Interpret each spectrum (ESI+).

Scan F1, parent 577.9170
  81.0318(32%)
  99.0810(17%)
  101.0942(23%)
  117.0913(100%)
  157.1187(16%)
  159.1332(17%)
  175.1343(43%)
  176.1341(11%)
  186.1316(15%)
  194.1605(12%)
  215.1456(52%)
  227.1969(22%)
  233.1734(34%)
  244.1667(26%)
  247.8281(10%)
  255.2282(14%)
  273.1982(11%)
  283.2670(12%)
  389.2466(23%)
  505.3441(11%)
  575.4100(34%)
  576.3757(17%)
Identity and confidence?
Small ions: 117.0913 C6H13O2+, 99.0810 C6H11O+. It comes off at 9.1 min.

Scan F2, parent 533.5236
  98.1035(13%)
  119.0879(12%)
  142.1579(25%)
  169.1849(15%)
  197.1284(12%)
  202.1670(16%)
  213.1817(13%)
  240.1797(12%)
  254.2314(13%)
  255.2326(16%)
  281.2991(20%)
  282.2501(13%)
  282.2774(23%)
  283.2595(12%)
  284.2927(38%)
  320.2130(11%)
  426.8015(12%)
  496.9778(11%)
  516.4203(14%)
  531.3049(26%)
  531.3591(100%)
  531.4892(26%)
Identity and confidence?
Small ions: 142.1579 C9H20N+. It comes off at 9.7 min.

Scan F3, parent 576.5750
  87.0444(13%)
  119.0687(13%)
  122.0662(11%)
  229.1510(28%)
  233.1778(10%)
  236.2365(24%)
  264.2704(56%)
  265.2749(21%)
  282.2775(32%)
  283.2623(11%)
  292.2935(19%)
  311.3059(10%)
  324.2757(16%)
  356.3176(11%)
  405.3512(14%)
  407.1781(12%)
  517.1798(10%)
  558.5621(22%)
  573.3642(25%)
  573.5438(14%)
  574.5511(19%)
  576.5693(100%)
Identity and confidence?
Mass differences fit H2O to 558.5621. Small ions: 87.0444 C4H7O2+. It comes off at 9.3 min.

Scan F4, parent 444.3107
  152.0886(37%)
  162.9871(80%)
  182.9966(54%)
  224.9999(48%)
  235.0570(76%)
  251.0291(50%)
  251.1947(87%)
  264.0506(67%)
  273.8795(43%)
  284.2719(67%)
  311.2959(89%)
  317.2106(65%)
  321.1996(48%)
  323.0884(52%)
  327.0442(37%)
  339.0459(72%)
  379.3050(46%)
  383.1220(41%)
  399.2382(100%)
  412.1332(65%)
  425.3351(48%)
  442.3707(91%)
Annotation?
Tentative composition C27H42NO4+. It comes off at 10.5 min.

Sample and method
Organism or sample type: Homo sapiens
MS platform: maXis impact HD
Sample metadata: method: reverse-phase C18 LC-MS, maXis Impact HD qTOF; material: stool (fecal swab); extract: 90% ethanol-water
Dataset: American Gut Phase 1 - Metabolomics
